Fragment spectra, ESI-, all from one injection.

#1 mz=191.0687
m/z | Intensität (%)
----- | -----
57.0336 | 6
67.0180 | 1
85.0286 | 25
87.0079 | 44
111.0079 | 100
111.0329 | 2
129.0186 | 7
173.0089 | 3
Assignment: Ion formula probably C6H11N2O5-. The spectrum may be mixed. It comes off at 2.6 min. Energy setting: 57.
Peak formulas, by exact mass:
  57.0336 C3H5O- loss of C3H6N2O4
  85.0286 C4H5O2- loss of C2H6N2O3
  87.0079 C3H3O3- loss of C3H8N2O2
  111.0079 C5H3O3- loss of CH8N2O2
  129.0186 C5H5O4- loss of CH6N2O

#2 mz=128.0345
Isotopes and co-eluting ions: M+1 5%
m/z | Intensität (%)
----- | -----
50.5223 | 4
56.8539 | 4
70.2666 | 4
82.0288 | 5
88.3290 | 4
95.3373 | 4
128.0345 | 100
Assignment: The ion is C5H6NO3-. This scan alone may not settle the call. It comes off at 2.6 min. Energy setting: 57.

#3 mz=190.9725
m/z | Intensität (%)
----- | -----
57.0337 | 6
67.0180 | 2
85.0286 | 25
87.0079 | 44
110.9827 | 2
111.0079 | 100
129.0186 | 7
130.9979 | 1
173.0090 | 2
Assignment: Unassigned. The spectrum may be mixed. It comes off at 2.6 min. Energy setting: 57.

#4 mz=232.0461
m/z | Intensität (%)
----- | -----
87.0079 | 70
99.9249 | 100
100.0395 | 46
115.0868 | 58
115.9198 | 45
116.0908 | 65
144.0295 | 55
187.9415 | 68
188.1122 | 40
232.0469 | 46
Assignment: The ion is C8H10NO7-. Much of the strong signal is not assigned to this ion. The spectrum may be mixed. It comes off at 2.7 min. Energy setting: 57.

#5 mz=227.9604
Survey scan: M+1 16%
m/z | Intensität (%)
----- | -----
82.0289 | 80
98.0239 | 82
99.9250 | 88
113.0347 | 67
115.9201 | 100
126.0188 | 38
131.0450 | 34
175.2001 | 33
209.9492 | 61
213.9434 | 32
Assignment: Reads as inorganic or metal-containing ion. It comes off at 2.6 min. Energy setting: 57.

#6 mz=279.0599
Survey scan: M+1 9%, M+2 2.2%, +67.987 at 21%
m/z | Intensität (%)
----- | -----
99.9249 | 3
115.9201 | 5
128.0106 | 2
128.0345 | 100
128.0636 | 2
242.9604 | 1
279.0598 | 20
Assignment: [M+Na-2H]- of C10H14N2O6; a weak lead is PyroGlu-Glu, O=C(O)CCC(NC(=O)C1CCC(=O)N1)C(=O)O or something close to it. Class: Carboxylic acids and derivatives. This ion alone may not settle the call. It comes off at 2.6 min. Energy setting: 57.
Peak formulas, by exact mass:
  128.0345 C5H6NO3- loss of C5H6NNaO3
  279.0598 precursor

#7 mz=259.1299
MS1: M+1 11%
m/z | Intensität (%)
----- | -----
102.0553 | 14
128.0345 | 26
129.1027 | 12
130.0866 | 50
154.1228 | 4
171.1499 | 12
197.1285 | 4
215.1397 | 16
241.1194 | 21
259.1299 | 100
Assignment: [M-H]- of C11H20N2O5; a weak lead is Leu-Glu, CC(C)CC(N)C(=O)NC(CCC(=O)O)C(=O)O or something close to it. Class: Carboxylic acids and derivatives. It comes off at 2.6 min. Energy setting: 57.
Peak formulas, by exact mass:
  102.0553 C4H8NO2- loss of C7H11NO3
  128.0345 C5H6NO3- loss of C6H13NO2
  129.1027 C6H13N2O- loss of C5H6O4
  130.0866 C6H12NO2- loss of C5H7NO3
  154.1228 C9H16NO- loss of C2H3NO4
  171.1499 C9H19N2O- loss of C2O4
  197.1285 C10H17N2O2- loss of CH2O3
  215.1397 C10H19N2O3- loss of CO2
  241.1194 C11H17N2O4- loss of H2O
  259.1299 precursor
Ranked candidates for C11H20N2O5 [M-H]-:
  Leu-Glu, CC(C)CC(N)C(=O)NC(CCC(=O)O)C(=O)O (10%)
  Isoleucylglutamate, CCC(C)C(N)C(=O)NC(CCC(=O)O)C(=O)O (7%)
  something else (83%)

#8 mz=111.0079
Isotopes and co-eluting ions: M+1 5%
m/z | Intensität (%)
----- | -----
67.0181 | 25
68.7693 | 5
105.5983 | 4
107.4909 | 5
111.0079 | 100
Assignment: Ion C5H3O3-, likely [M-H]- of C5H4O3; structure open. This scan alone may not settle the call. It comes off at 2.7 min. Energy setting: 57.
Peak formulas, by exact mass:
  67.0181 C4H3O- loss of CO2
  111.0079 precursor
Ranked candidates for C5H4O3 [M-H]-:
  Citraconic anhydride, CC1=CC(=O)OC1=O (8%)
  2-Furoic acid, O=C(O)c1ccco1 (5%)
  4-hydroxy-5-methylidenefuran-2-one, C=C1OC(=O)C=C1O (4%)
  3-Furoic acid, O=C(O)c1ccoc1 (3%)
  something else (80%)

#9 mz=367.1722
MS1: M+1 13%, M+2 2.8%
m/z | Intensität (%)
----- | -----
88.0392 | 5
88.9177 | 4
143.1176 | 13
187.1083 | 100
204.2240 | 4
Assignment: Losses from the precursor: C6H12O6 to 187.1083. Ranked ion formulas (unconfirmed): C14H27N2O9- (80% of fragment height). It comes off at 2.6 min. Energy setting: 57.

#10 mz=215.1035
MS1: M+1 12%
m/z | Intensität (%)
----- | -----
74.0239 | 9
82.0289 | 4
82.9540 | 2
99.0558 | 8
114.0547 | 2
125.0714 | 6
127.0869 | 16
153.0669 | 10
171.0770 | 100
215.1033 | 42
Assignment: [M-H]- of C9H16N2O4; probably prolylthreonine, CC(O)C(NC(=O)C1CCCN1)C(=O)O or a near isomer. Class: Carboxylic acids and derivatives. It comes off at 2.7 min. Energy setting: 57.
Peak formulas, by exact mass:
  74.0239 C2H4NO2- loss of C7H11NO2
  99.0558 C4H7N2O- loss of C5H8O3
  125.0714 C6H9N2O- loss of C3H6O3
  127.0869 C6H11N2O- loss of C3H4O3
  153.0669 C7H9N2O2- loss of C2H6O2
  171.0770 C7H11N2O3- loss of C2H4O
  215.1033 precursor
Ranked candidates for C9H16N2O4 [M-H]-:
  prolylthreonine, CC(O)C(NC(=O)C1CCCN1)C(=O)O (74%)
  something else (26%)

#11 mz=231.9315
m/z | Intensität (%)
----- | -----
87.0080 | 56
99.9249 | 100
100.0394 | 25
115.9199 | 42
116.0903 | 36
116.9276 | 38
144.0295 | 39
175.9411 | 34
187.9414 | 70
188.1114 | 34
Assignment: Reads as inorganic or metal-containing ion. This scan alone may not settle the call. The spectrum may be mixed. It comes off at 2.7 min. Energy setting: 57.

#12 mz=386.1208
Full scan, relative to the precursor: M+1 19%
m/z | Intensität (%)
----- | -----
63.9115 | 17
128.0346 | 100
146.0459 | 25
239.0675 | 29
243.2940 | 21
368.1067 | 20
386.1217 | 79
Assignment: Losses from the precursor: H2O to 368.1067. Ranked ion formulas (unconfirmed): C13H25NO10P- (74% of fragment height). It comes off at 2.7 min. Energy setting: 57.

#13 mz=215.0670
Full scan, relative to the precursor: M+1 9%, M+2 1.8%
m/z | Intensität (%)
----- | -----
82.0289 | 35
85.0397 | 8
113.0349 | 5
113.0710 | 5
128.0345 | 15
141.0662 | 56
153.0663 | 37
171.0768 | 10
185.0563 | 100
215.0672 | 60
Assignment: [M-H]- of C8H12N2O5; probably O=C1CCC(C(=O)NC(CO)C(=O)O)N1 or a near isomer. Class: Carboxylic acids and derivatives. It comes off at 2.6 min. Energy setting: 57.
Peak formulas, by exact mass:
  82.0289 C4H4NO- loss of C4H7NO4
  85.0397 C3H5N2O- loss of C5H6O4
  113.0349 C4H5N2O2- loss of C4H6O3
  113.0710 C5H9N2O- loss of C3H2O4
  128.0345 C5H6NO3- loss of C3H5NO2
  141.0662 C6H9N2O2- loss of C2H2O3
  153.0663 C7H9N2O2- loss of CH2O3
  171.0768 C7H11N2O3- loss of CO2
  185.0563 C7H9N2O4- loss of CH2O
  215.0672 precursor
Ranked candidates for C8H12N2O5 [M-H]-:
  O=C1CCC(C(=O)NC(CO)C(=O)O)N1 (72%)
  something else (28%)

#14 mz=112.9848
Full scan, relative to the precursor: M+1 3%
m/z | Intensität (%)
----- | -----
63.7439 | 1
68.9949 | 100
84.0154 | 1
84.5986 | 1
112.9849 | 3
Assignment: Likely Trifluoroacetic acid, O=C(O)C(F)(F)F (C2HF3O2, [M-H]-). Class: Carboxylic acids and derivatives. This scan alone may not settle the call. It comes off at 2.7 min. Energy setting: 57.
Peak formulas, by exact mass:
  68.9949 CF3- loss of CO2
  112.9849 precursor
Ranked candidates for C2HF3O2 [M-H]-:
  Trifluoroacetic acid, O=C(O)C(F)(F)F (78%)
  something else (22%)

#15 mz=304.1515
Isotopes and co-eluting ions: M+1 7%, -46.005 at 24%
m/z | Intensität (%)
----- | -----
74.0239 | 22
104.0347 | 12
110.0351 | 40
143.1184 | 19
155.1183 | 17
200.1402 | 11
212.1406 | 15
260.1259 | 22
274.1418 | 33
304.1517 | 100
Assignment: Ion formula probably C12H22N3O6-. It comes off at 2.7 min. Energy setting: 57.
Peak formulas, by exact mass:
  74.0239 C2H4NO2-
  104.0347 C3H6NO3-
  110.0351 C4H4N3O- loss of C8H18O5
  143.1184 C7H15N2O- loss of C5H7NO5
  155.1183 C8H15N2O- loss of C4H7NO5
  212.1406 C10H18N3O2- loss of C2H4O4
  304.1517 precursor

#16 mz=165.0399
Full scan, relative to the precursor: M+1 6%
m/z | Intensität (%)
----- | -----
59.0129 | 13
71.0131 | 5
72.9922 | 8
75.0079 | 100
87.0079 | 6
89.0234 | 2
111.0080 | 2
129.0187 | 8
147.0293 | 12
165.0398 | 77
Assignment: Likely Xylonic acid, O=C(O)C(O)C(O)C(O)CO (C5H10O6, [M-H]-). Class: Organooxygen compounds. It comes off at 2.7 min. Energy setting: 57.
Peak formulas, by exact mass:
  59.0129 C2H3O2- acetate or sugar cross-ring ion
  71.0131 C3H3O2- loss of C2H6O4
  72.9922 C2HO3- loss of C3H8O3
  75.0079 C2H3O3- loss of C3H6O3
  87.0079 C3H3O3- loss of C2H6O3
  129.0187 C5H5O4- loss of 2 H2O
  147.0293 C5H7O5- loss of H2O
  165.0398 precursor
Ranked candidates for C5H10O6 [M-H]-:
  Xylonic acid, O=C(O)C(O)C(O)C(O)CO (78%)
  something else (22%)

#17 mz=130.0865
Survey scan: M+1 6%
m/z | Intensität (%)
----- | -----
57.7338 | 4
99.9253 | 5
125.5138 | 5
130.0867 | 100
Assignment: Ion formula probably C6H12NO2-. This scan alone may not settle the call. It comes off at 2.6 min. Energy setting: 57.

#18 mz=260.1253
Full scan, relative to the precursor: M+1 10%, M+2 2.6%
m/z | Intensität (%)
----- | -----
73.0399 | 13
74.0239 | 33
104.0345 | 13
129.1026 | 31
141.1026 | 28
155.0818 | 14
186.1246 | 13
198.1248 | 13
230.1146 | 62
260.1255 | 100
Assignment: Losses from the precursor: CH2O to 230.1146, C2H2O3 to 186.1246. Ranked ion formulas (unconfirmed): C10H18N3O5- (95% of fragment height). The first would be C10H19N3O5 as [M-H]-. Assuming C10H18N3O5-: assigned ions: 230.1146 C9H16N3O4-, 198.1248 C9H16N3O2-, 186.1246 C8H16N3O2-, 155.0818 C7H11N2O2-, 141.1026 C7H13N2O-, 129.1026 C6H13N2O-, 104.0345 C3H6NO3-, 74.0239 C2H4NO2-, 73.0399 C2H5N2O-. It comes off at 2.7 min. Energy setting: 57.

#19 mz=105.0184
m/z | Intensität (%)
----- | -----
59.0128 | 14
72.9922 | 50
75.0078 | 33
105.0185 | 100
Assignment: Ion formula probably C3H5O4-. It comes off at 2.6 min. Energy setting: 57.
Peak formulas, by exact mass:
  59.0128 C2H3O2- loss of CH2O2
  72.9922 C2HO3- loss of CH4O
  75.0078 C2H3O3- loss of CH2O
  105.0185 precursor

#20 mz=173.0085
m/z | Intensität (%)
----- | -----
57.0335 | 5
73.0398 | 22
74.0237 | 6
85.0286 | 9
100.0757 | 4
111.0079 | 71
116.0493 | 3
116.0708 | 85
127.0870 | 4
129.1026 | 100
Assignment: Ion C6H5O6-, likely [M-H]- of C6H6O6; structure open. Much of the strong signal is not assigned to this ion. The spectrum may be mixed. It comes off at 2.6 min. Energy setting: 57.

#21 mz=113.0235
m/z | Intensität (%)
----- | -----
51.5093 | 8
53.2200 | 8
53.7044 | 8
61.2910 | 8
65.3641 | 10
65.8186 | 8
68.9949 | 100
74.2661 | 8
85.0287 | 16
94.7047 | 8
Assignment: The ion is C5H5O3-. Possibly formed in the source. Much of the strong signal is not assigned to this ion. The spectrum may be mixed. It comes off at 2.6 min. Energy setting: 57.

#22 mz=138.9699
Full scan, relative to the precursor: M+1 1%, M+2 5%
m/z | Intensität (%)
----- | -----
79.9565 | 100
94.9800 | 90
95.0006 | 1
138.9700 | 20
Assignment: Likely Sulfoacetic acid, O=C(O)CS(=O)(=O)O (C2H4O5S, [M-H]-). It comes off at 2.7 min. Energy setting: 57.
Peak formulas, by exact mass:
  94.9800 CH3O3S- loss of CO2
  138.9700 precursor
Ranked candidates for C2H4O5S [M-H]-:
  Sulfoacetic acid, O=C(O)CS(=O)(=O)O (80%)
  something else (20%)

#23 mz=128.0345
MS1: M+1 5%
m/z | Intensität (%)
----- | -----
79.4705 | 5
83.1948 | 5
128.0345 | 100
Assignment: The ion is C5H6NO3-. This scan alone may not settle the call. It comes off at 2.7 min. Energy setting: 57.

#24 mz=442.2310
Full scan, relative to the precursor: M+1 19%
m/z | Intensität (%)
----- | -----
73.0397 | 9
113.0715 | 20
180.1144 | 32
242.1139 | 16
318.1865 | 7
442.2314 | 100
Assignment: Not annotated. It comes off at 2.7 min. Energy setting: 57.

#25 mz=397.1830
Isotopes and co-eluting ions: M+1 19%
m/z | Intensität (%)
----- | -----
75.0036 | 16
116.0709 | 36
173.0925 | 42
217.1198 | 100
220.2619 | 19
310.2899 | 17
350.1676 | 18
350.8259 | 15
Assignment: Losses from the precursor: C6H12O6 to 217.1198. It comes off at 2.6 min. Energy setting: 57.

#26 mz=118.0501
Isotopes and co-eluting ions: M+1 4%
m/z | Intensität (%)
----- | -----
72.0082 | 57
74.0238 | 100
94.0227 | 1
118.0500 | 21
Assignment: Ion C4H8NO3-, likely [M-H]- of C4H9NO3; structure open. It comes off at 2.7 min. Energy setting: 57.
Peak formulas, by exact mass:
  72.0082 C2H2NO2- loss of C2H6O
  74.0238 C2H4NO2- loss of C2H4O
  118.0500 precursor
Ranked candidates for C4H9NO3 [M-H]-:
  2,3-dihydroxybutanamide, CC(O)C(O)C(N)=O (30%)
  threonine, CC(O)C(N)C(=O)O (22%)
  O-methylserine, COCC(N)C(=O)O (9%)
  something else (39%)

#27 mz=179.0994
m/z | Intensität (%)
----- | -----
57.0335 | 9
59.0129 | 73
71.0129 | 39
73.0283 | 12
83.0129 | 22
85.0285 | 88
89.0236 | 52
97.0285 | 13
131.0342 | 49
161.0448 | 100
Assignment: Unknown. The spectrum may be mixed. It comes off at 2.7 min. Energy setting: 57.

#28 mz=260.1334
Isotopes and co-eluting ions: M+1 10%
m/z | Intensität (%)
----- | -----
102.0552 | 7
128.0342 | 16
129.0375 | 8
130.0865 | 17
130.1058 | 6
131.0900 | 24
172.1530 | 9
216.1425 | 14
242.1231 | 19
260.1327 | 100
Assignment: The ion is C11H19N2O5-. The selected precursor is its M+1 isotope peak. It comes off at 2.6 min. Energy setting: 57.

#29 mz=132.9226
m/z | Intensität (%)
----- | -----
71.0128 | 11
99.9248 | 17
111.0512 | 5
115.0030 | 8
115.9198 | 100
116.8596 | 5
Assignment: Likely iron adduct ion: FeCHO4-. This scan alone may not settle the call. It comes off at 2.6 min. Energy setting: 57.

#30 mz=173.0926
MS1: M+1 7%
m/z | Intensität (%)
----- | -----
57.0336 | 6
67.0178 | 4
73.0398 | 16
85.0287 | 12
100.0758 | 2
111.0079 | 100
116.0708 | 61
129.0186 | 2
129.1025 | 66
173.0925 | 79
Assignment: [M-H]- of C7H14N2O3; a weak lead is Gly-Val, CC(C)C(NC(=O)CN)C(=O)O or something close to it. Class: Carboxylic acids and derivatives. It comes off at 2.6 min. Energy setting: 57.
Peak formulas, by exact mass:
  57.0336 C3H5O- loss of C4H8N2O2
  73.0398 C2H5N2O- loss of C5H8O2
  85.0287 C4H5O2- loss of C3H8N2O
  116.0708 C5H10NO2- loss of C2H3NO
  129.1025 C6H13N2O- loss of CO2
  173.0925 precursor
Ranked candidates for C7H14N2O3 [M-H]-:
  Gly-Val, CC(C)C(NC(=O)CN)C(=O)O (69%)
  Glycylnorvaline, CCCC(NC(=O)CN)C(=O)O (4%)
  something else (27%)

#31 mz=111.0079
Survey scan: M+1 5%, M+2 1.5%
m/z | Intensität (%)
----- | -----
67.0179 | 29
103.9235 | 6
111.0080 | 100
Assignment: Ion C5H3O3-, likely [M-H]- of C5H4O3; structure open. This scan alone may not settle the call. It comes off at 2.6 min. Energy setting: 57.
Peak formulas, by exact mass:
  67.0179 C4H3O- loss of CO2
  111.0080 precursor
Ranked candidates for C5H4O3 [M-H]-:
  3-Furoic acid, O=C(O)c1ccoc1 (32%)
  5-oxo-2H-furan-3-carbaldehyde, O=CC1=CC(=O)OC1 (5%)
  2-Furoic acid, O=C(O)c1ccco1 (4%)
  something else (59%)

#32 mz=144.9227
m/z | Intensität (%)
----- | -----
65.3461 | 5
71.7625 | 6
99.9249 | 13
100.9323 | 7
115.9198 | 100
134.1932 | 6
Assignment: Likely iron adduct ion: FeC2HO4-. It comes off at 2.6 min. Energy setting: 57.

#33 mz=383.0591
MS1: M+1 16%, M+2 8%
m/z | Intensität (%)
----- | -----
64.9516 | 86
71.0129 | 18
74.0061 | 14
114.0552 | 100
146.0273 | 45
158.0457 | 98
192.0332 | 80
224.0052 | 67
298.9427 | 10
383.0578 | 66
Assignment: Ion formula probably C12H19N2O8S2-. It comes off at 2.7 min. Energy setting: 57.
Peak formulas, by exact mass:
  64.9516 HS2-
  71.0129 C3H3O2-
  74.0061 C2H4NS-
  114.0552 C5H8NO2-
  146.0273 C5H8NO2S-
  158.0457 C6H8NO4-
  192.0332 C6H10NO4S- loss of C6H9NO4S
  224.0052 C6H10NO4S2- loss of C6H9NO4
  383.0578 precursor

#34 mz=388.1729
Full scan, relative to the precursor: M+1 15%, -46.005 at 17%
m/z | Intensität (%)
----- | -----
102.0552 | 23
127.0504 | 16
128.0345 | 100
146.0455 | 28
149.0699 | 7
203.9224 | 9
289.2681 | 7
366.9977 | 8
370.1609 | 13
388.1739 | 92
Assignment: Losses from the precursor: H2O to 370.1609. Ranked ion formulas (unconfirmed): C16H26N3O8- (78% of fragment height). Assuming C16H26N3O8-: fragment formulas: 370.1609 C16H24N3O7-, 149.0699 C8H9N2O-, 146.0455 C5H8NO4-, 128.0345 C5H6NO3-, 127.0504 C5H7N2O2-, 102.0552 C4H8NO2-. It comes off at 2.7 min. Energy setting: 57.

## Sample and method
Mass spectrometer: Thermo Q Exactive HF hybrid Orbitrap
Study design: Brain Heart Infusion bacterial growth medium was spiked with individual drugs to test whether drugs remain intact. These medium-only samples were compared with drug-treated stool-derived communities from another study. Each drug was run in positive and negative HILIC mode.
Run type: medium control
Treatment: Enalaprilmaleate
Dose: 20 µM
Material: bacterial growth medium
Medium: Brain Heart Infusion
Title: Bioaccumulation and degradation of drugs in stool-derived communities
